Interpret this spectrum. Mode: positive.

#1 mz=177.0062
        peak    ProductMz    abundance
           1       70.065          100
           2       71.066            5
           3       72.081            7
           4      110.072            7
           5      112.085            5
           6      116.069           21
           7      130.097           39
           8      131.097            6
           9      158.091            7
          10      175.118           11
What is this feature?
Best ion formula, uncertain: C6H6KN2O2+. Another ion of the same compound would help confirm this. Some main peaks are unassigned, so the spectrum may be mixed. Elutes at 13 s.

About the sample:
Source: Mus musculus
MS platform: impact
Method: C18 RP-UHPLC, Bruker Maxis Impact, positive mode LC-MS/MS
